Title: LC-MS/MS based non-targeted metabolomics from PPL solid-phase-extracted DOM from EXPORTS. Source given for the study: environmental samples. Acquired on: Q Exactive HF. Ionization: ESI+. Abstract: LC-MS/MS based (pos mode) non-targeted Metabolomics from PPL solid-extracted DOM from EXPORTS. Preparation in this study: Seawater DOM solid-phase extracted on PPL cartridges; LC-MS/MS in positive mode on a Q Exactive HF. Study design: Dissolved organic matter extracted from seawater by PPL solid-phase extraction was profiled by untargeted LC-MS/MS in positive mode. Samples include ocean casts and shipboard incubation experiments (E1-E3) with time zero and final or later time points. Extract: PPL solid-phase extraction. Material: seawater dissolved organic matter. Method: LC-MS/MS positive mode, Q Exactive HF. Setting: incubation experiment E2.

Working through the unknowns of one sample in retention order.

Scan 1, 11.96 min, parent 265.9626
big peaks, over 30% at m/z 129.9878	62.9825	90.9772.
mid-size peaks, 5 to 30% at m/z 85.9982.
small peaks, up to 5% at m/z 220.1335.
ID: Likely inorganic or metal-containing ion.

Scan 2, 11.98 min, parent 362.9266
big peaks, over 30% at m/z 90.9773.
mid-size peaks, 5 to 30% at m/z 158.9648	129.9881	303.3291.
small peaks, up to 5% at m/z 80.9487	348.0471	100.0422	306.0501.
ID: Likely inorganic or metal-containing ion.

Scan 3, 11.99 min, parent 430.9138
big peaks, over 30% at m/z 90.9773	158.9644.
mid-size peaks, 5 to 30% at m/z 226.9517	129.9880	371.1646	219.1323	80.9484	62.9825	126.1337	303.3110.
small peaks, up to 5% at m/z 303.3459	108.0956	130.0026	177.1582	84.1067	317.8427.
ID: Likely salt cluster ion: C6H6O12Na7+.

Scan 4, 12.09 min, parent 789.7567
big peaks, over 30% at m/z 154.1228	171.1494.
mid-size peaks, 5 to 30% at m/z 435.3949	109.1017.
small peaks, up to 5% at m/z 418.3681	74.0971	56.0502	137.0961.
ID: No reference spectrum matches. Formula: undetermined. By mass alone: 171.1494 C9H19N2O+, 154.1228 C9H16NO+, 109.1017 C8H13+.

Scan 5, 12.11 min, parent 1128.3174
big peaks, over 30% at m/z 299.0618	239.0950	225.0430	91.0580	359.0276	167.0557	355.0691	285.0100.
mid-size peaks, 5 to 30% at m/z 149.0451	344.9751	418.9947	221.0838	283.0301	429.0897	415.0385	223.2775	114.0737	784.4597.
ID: Likely siloxane background ion.

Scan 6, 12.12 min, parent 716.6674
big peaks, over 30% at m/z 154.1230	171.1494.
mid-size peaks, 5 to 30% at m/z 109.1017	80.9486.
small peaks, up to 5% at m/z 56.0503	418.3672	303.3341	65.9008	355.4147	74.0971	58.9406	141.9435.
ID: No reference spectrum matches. Candidate ion formulas, none certain: C45H86N3O3+ 0.39. By mass alone: 171.1494 C9H19N2O+, 154.1230 C9H16NO+, 109.1017 C8H13+.

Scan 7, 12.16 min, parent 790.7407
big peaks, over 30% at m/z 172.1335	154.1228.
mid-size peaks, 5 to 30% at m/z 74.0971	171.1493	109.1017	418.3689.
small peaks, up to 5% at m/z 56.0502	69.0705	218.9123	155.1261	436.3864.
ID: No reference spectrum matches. Formula: undetermined. By mass alone: 172.1335 C9H18NO2+, 171.1493 C9H19N2O+, 154.1228 C9H16NO+, 109.1017 C8H13+, 74.0971 C4H12N+.

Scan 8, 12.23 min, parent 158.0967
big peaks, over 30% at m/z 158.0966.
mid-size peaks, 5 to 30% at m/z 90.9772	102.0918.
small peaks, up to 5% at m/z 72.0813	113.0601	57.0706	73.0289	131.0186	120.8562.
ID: Best ion formula, uncertain: C11H12N+. May be an in-source fragment.

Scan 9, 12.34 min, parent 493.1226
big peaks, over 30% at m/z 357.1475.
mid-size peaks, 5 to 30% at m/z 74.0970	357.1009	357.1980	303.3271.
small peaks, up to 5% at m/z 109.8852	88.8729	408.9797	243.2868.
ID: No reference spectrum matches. Candidate ion formulas, none certain: C23H22N2NaO9+ 0.10. By mass alone: 74.0970 C4H12N+.

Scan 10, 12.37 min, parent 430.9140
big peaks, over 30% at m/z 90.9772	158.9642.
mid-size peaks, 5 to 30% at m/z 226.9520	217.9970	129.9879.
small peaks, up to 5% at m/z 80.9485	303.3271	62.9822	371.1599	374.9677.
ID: Likely salt cluster ion: C6H6O12Na7+.

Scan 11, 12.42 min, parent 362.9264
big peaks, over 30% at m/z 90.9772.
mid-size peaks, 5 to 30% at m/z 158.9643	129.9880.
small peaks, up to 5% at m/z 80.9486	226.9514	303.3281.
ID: Likely salt cluster ion: C5H5O10Na6+.

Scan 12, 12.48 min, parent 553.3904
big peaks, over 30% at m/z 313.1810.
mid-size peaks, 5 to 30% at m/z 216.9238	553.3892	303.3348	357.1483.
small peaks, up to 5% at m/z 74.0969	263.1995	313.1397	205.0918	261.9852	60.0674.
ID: [M+Na]+ of C30H58O5S; probably CCCCCCCCCCCCOC(=O)CCSCCC(=O)OCCCCCCC(O)CCCCC or a near isomer. Class: Carboxylic acids and derivatives. This ion alone may not settle the call.
Annotated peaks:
  m/z 553.3892 C30H58NaO5S+ precursor
  m/z 313.1810 C15H30NaO3S+
  m/z 263.1995 C15H28NaO2+

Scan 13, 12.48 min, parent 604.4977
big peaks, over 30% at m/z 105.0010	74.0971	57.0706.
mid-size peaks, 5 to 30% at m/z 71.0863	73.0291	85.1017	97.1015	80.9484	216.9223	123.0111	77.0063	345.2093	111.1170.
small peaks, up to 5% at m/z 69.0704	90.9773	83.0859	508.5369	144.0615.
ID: Best ion formula, uncertain: C34H70NO5S+.
Annotated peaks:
  m/z 123.0111 C3H7O3S+
  m/z 111.1170 C8H15+
  m/z 105.0010 C3H5O2S+
  m/z 97.1015 C7H13+
  m/z 85.1017 C6H13+
  m/z 77.0063 C2H5OS+
  m/z 73.0291 C3H5O2+
  m/z 71.0863 C5H11+
  m/z 69.0704 C5H9+
  m/z 57.0706 C4H9+

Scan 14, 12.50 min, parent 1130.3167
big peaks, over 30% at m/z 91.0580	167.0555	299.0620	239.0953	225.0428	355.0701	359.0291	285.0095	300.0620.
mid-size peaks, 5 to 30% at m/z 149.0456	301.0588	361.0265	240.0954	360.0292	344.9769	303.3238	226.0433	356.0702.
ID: Likely siloxane background ion.

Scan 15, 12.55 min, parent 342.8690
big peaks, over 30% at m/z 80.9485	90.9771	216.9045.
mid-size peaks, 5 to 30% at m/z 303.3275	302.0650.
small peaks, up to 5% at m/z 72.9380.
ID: Likely inorganic or metal-containing ion.
